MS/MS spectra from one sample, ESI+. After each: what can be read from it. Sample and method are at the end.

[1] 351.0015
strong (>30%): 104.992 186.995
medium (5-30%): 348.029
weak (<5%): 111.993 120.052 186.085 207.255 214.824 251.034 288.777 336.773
Probably not a sample metabolite as such: salt cluster ion, C8H12O8Na5+. Estimated probability 0.74. It comes off at 3.3 min.

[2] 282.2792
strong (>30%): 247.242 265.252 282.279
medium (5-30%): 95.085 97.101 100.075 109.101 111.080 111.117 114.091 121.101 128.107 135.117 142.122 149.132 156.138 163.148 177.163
A weak lead: FA 18:1 amide, C18H35NO, [M+H]+. Estimated probability 0.61. It comes off at 3.4 min.
Peak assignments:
- m/z 95.085 C7H11+
- m/z 97.101 C7H13+
- m/z 100.075 C5H10NO+
- m/z 109.101 C8H13+
- m/z 111.080 C7H11O+
- m/z 111.117 C8H15+
- m/z 114.091 C6H12NO+
- m/z 121.101 C9H13+
- m/z 128.107 C7H14NO+
- m/z 135.117 C10H15+
- m/z 142.122 C8H16NO+
- m/z 149.132 C11H17+
- m/z 156.138 C9H18NO+
- m/z 247.242 C18H31+ (H2O + NH3 lost)
- m/z 265.252 C18H33O+ (NH3 lost)
- m/z 282.279 C18H36NO+ (precursor)

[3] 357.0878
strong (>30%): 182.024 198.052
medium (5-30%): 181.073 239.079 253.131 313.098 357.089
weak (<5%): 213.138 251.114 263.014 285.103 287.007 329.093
[M+Na]+ of C16H18N2O4S; probably Penicillin G, CC1(C)SC2C(NC(=O)Cc3ccccc3)C(=O)N2C1C(=O)O or a near isomer. Estimated probability 0.89. It comes off at 3.7 min.
Peak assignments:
- m/z 181.073 C10H10N2Na+
- m/z 182.024 C6H9NNaO2S+
- m/z 198.052 C10H9NNaO2+
- m/z 239.079 C12H12N2NaO2+
- m/z 253.131 C14H18N2NaO+
- m/z 285.103 C14H18N2NaOS+ (C2O3 lost)
- m/z 313.098 C15H18N2NaO2S+ (CO2 lost)
- m/z 357.089 C16H18N2NaO4S+ (precursor)
Candidates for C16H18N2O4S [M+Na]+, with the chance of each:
- Penicillin G, CC1(C)SC2C(NC(=O)Cc3ccccc3)C(=O)N2C1C(=O)O (0.89)
- other (0.11)

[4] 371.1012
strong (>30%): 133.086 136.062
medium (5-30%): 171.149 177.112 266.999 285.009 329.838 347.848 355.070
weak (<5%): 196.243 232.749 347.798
Likely siloxane background ion. This scan alone may not settle the call. Estimated probability 0.93. It comes off at 3.7 min.

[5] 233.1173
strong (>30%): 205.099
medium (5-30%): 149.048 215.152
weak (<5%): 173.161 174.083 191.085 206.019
Composition C14H17O3+; not identified further. This scan alone may not settle the call. Much of the strong signal is not assigned to this ion. It comes off at 3.7 min.

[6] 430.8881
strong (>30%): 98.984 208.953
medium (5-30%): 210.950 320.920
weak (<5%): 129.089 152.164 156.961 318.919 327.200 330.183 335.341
Likely inorganic or metal-containing ion. Estimated probability 0.80. It comes off at 3.8 min.

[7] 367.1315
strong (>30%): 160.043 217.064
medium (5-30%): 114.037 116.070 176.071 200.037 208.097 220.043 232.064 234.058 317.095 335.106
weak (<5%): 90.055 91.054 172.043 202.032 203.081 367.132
Likely COC(=O)C(NC(=O)Cc1ccccc1)C1NC(C(=O)O)C(C)(C)S1 (C17H22N2O5S, [M+H]+). Likely class: Carboxylic acids and derivatives. Estimated probability 0.72. It comes off at 3.8 min.
Peak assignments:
- m/z 114.037 C5H8NS+
- m/z 116.070 C5H10NO2+
- m/z 160.043 C6H10NO2S+
- m/z 176.071 C10H10NO2+
- m/z 200.037 C8H10NO3S+
- m/z 203.081 C11H11N2O2+
- m/z 208.097 C11H14NO3+
- m/z 220.043 C11H10NO2S+
- m/z 232.064 C9H14NO4S+
- m/z 234.058 C12H12NO2S+
- m/z 317.095 C16H17N2O3S+ (CH6O2 lost)
- m/z 335.106 C16H19N2O4S+ (CH4O lost)
- m/z 367.132 C17H23N2O5S+ (precursor)
Candidates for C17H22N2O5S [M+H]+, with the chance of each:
- COC(=O)C(NC(=O)Cc1ccccc1)C1NC(C(=O)O)C(C)(C)S1 (0.72)
- other (0.28)

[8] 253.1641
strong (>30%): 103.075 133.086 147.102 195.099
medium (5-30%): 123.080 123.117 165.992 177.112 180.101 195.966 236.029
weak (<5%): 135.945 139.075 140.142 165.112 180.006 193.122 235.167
Tentatively 2,5,8,11,14-Pentaoxahexadecan-16-ol, COCCOCCOCCOCCOCCO (C11H24O6, [M+H]+). Estimated probability 0.59. It comes off at 3.9 min.
Peak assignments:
- m/z 103.075 C5H11O2+
- m/z 123.080 C8H11O+
- m/z 123.117 C9H15+
- m/z 133.086 C6H13O3+
- m/z 147.102 C7H15O3+
- m/z 177.112 C8H17O4+ (C3H8O2 lost)
Candidates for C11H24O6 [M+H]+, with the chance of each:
- 2,5,8,11,14-Pentaoxahexadecan-16-ol, COCCOCCOCCOCCOCCO (0.59)
- other (0.41)

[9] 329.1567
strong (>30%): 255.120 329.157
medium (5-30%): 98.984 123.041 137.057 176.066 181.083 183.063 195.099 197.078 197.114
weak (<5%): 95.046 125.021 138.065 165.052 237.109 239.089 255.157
Formula candidates: C14H26NaO7+, score 0.12. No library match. It comes off at 3.9 min.

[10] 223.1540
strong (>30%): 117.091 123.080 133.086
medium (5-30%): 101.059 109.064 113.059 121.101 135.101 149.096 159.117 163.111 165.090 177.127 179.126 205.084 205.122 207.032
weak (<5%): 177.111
Tentatively 3,6,9,12-Tetraoxatetradecan-1-ol, CCOCCOCCOCCOCCO (C10H22O5, [M+H]+). Estimated probability 0.65. It comes off at 4.0 min.
Peak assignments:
- m/z 101.059 C5H9O2+
- m/z 109.064 C7H9O+
- m/z 113.059 C6H9O2+
- m/z 117.091 C6H13O2+
- m/z 121.101 C9H13+
- m/z 123.080 C8H11O+
- m/z 133.086 C6H13O3+ (C4H10O2 lost)
- m/z 135.101 C6H15O3+ (C4H8O2 lost)
- m/z 177.111 C8H17O4+ (C2H6O lost)
Candidates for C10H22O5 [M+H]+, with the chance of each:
- 3,6,9,12-Tetraoxatetradecan-1-ol, CCOCCOCCOCCOCCO (0.65)
- other (0.35)

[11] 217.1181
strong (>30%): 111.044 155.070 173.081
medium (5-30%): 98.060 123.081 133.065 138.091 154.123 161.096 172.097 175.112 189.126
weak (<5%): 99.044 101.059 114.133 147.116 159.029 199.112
Ion formula probably C9H17N2O4+. Estimated probability 0.51. It comes off at 4.0 min.
Peak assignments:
- m/z 98.060 C5H8NO+
- m/z 99.044 C5H7O2+
- m/z 101.059 C5H9O2+
- m/z 111.044 C6H7O2+
- m/z 123.081 C8H11O+ (CH6N2O3 lost)
- m/z 138.091 C8H12NO+ (CH5NO3 lost)
- m/z 155.070 C8H11O3+ (CH6N2O lost)
- m/z 172.097 C8H14NO3+ (CH3NO lost)
- m/z 173.081 C8H13O4+ (CH4N2 lost)

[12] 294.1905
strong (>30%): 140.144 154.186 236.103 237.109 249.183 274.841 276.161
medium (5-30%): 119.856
Ion formula probably C13H28NO6+. This ion alone may not settle the call. It comes off at 4.1 min.

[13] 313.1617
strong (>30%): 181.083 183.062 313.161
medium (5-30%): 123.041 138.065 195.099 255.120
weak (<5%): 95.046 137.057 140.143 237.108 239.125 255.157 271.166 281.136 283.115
C14H26NaO6+; most likely C14H26O6 as [M+Na]+. No structure assigned. Estimated probability 0.88. It comes off at 4.2 min.
Peak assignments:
- m/z 123.041 C5H8NaO2+
- m/z 181.083 C8H14NaO3+
- m/z 183.062 C7H12NaO4+
- m/z 195.099 C9H16NaO3+
- m/z 255.120 C11H20NaO5+ (C3H6O lost)
- m/z 313.161 C14H26NaO6+ (precursor)

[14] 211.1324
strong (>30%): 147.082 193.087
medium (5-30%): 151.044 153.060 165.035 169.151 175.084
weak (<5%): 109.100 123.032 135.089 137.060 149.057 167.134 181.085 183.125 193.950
Composition C12H19O3+; not identified further. This scan alone may not settle the call. Much of the strong signal is not assigned to this ion. It comes off at 4.3 min.

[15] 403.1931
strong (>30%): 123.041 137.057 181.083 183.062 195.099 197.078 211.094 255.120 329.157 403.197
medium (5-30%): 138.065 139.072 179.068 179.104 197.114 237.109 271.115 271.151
Precursor loses C5H8O4 to 271.151. Formula candidates: C17H32NaO9+, score 0.14. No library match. It comes off at 4.4 min.

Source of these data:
Organism or sample type: Homo sapiens
Instrument: LTQ Orbitrap Velos
Material: Calu-3 2B4 cells
Time: 0 hours
Method: lipidomics, positive mode
Treatment: icMERS-CoV infection
Study: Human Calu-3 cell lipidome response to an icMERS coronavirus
